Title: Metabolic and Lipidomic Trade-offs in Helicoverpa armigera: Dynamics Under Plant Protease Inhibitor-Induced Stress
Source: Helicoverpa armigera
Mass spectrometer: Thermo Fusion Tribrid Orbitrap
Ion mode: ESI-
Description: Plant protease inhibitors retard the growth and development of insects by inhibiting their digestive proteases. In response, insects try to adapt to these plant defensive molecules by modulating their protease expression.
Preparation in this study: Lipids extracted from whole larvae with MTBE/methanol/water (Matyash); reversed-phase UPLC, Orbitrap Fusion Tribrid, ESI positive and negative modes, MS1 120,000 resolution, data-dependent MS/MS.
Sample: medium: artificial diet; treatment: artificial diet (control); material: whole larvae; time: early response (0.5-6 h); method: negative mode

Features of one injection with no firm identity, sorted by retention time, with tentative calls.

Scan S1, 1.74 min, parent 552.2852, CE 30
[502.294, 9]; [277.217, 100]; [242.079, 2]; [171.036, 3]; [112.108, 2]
Tentative formulas, best first: C25H48NO8P2- (91% of fragment height). If right, neutral C25H49NO8P2, [M-H]-.

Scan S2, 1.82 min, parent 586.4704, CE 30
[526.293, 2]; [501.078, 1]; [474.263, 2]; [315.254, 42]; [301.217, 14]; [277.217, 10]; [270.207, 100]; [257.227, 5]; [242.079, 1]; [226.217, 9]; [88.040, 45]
Tentative formulas, best first: C33H64NO7- (90% of fragment height). Under C33H64NO7-: main product ions: 315.254 C18H35O4-, 301.217 C20H29O2-, 277.217 C18H29O2-, 270.207 C15H28NO3-, 257.227 C19H29-, 226.217 C14H28NO-, 88.040 C3H6NO2-.

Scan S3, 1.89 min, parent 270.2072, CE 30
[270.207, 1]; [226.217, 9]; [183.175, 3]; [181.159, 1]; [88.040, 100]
[M-H]- of C15H29NO3; probably N-Dodecanoyl-N-methylglycine, CCCCCCCCCCCC(=O)N(C)CC(=O)O or a near isomer. Class: Carboxylic acids and derivatives.
Peak assignments: 88.040 = C3H6NO2- | 226.217 = C14H28NO- (loss of CO2) | 270.207 = C15H28NO3- precursor
Chance of each structure for C15H29NO3 [M-H]-: N-Dodecanoyl-N-methylglycine, CCCCCCCCCCCC(=O)N(C)CC(=O)O 80% | 2-(dodecanoylamino)propanoic acid, CCCCCCCCCCCC(=O)NC(C)C(=O)O 6% | not listed 14%

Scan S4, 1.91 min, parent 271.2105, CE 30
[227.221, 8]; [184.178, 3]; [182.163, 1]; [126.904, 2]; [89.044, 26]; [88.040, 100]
[M-H]- of C15H29NO3; probably N-Dodecanoyl-N-methylglycine, CCCCCCCCCCCC(=O)N(C)CC(=O)O or a near isomer. Class: Carboxylic acids and derivatives. What was isolated is the M+1 isotope of that ion.

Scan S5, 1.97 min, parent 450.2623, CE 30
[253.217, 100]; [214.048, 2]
A weak lead: LPE 16:1, C21H42NO7P, [M-H]-.
Peak assignments: 253.217 = C16H29O2-

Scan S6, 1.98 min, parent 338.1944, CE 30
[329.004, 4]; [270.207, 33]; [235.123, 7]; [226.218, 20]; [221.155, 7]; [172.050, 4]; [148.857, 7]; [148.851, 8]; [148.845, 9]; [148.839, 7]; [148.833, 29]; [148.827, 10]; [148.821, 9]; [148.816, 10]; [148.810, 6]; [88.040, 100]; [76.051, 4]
Tentatively N-Dodecanoyl-N-methylglycine, CCCCCCCCCCCC(=O)N(C)CC(=O)O or a related isomer (C15H29NO3, [M-H+HCOONa]-). Class: Carboxylic acids and derivatives. Another ion of the same compound would help confirm this.
Peak assignments: 88.040 = C3H6NO2- | 221.155 = C14H21O2- | 226.218 = C14H28NO- | 270.207 = C15H28NO3- (loss of CHNaO2)

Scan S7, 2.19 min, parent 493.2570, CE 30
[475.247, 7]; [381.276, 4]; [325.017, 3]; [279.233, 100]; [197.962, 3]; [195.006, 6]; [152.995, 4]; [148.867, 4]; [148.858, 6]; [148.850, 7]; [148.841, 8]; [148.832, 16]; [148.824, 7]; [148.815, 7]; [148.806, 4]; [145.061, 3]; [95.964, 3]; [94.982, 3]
Tentative composition C23H42O9P-.
Peak assignments: 195.006 = C5H8O6P- | 279.233 = C18H31O2- | 475.247 = C23H40O8P- (loss of H2O)

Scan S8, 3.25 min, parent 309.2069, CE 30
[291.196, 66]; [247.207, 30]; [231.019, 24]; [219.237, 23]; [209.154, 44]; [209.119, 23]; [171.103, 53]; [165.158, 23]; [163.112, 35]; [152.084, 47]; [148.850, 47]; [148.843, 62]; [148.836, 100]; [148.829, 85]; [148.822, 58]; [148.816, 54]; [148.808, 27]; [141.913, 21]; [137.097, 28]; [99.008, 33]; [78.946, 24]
Composition C18H29O4-; not identified further. Some main peaks are unassigned, so the spectrum may be mixed.

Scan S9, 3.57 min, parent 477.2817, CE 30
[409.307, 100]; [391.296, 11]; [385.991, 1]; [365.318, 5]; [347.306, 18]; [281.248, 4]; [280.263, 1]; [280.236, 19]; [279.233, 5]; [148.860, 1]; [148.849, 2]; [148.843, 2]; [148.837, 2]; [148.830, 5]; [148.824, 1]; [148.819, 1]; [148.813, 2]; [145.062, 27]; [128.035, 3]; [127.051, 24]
Composition C23H43NO7P-; not identified further. What was isolated is the M+1 isotope of that ion. The spectrum may be mixed.

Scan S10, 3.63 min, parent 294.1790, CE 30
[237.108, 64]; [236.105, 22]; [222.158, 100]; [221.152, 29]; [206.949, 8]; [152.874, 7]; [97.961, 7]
Composition C17H25O4-; not identified further. What was isolated is the M+1 isotope of that ion.

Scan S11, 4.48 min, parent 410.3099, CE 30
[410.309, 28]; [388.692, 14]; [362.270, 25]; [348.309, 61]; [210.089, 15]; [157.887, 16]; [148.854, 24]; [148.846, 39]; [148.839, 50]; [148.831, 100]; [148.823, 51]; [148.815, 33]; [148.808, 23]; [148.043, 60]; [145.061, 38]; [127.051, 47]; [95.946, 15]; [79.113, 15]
Composition C23H41N2O4-; not identified further. What was isolated is the M+1 isotope of that ion.

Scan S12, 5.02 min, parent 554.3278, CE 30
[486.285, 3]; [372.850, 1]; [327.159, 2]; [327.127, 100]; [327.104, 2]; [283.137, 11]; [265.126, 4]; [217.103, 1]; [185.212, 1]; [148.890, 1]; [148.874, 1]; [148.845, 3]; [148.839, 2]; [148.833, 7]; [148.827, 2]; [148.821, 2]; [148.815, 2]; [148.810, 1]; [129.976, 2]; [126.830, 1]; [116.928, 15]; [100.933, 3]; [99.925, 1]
Tentative formulas, best first: C36H44NO4- (38% of fragment height).

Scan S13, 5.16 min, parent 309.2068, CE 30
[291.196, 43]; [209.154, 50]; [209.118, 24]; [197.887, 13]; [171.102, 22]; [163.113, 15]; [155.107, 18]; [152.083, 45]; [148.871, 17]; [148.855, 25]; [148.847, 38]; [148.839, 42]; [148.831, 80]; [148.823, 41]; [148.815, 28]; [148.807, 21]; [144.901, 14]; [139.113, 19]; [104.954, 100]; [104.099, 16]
Composition C18H29O4-; not identified further. Some main peaks are unassigned, so the spectrum may be mixed. The spectrum may be mixed.

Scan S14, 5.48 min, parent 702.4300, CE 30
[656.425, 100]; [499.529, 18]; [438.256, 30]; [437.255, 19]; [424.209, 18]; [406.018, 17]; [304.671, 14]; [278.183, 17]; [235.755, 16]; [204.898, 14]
Tentative composition C40H61O10-. What was isolated is the M+1 isotope of that ion.

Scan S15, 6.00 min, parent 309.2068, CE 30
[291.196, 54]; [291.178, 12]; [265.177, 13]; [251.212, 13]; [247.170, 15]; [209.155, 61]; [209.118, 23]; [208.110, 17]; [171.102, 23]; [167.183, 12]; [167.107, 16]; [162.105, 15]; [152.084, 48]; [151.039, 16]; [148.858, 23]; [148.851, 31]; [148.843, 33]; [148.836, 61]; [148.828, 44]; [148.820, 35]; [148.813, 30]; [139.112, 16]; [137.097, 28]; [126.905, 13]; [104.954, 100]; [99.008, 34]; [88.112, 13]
Composition C18H29O4-; not identified further. Some main peaks are unassigned, so the spectrum may be mixed. The spectrum may be mixed.

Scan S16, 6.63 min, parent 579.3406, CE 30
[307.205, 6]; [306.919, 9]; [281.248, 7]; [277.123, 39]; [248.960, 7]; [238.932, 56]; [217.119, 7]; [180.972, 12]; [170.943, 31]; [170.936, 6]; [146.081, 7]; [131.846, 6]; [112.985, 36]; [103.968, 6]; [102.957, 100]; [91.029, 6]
Tentative formulas, best first: C23H56N4O6PS2- (91% of fragment height). The spectrum may be mixed.

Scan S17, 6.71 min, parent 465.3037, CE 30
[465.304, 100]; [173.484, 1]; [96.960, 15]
Ion C27H45O4S-, likely [M-H]- of C27H46O4S; structure open. Class: Steroids and steroid derivatives. This scan alone may not settle the call.
Peak assignments: 96.960 = HO4S- | 465.304 = C27H45O4S- precursor
Chance of each structure for C27H46O4S [M-H]-: cholesterol sulfate, CC(C)CCCC(C)C1CCC2C3CC=C4CC(OS(=O)(=O)O)CCC4(C)C3CCC12C 37% | CC(C)CCCC(C)C1CCC2C3CC=C4C(OS(=O)(=O)O)CCCC4(C)C3CCC12C 13% | CC(CCC(C)(C)C)C1CCC2C3CC=C4CC(OS(=O)(=O)O)CCC4(C)C3CCC12C 8% | CC(C)CCCC(C)C1CC2C3CC=C4CC(OS(=O)(=O)O)CCC4(C)C3CCC2(C)C1 6% | CC(C)CCCC(C)C1CCC2C3CC=C4CCCC(OS(=O)(=O)O)C4(C)C3CCC12C 6% | not listed 30%

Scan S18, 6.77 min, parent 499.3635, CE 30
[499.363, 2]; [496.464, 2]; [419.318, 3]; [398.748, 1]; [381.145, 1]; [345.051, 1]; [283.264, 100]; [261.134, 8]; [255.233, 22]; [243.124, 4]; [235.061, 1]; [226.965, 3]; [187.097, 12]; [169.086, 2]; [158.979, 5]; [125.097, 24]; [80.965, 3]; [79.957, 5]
Tentative composition C28H51O7-. The spectrum may be mixed.
Peak assignments: 125.097 = C8H13O- | 187.097 = C9H15O4- | 255.233 = C16H31O2- | 261.134 = C12H21O6- | 283.264 = C18H35O2- | 499.363 = C28H51O7- precursor

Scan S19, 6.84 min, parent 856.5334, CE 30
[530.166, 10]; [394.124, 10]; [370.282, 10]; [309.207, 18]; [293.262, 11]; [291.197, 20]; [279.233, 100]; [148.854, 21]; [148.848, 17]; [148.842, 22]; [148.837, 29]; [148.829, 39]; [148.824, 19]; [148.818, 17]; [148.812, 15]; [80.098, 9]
Tentative composition C45H79NO12P-. Some main peaks are unassigned, so the spectrum may be mixed.
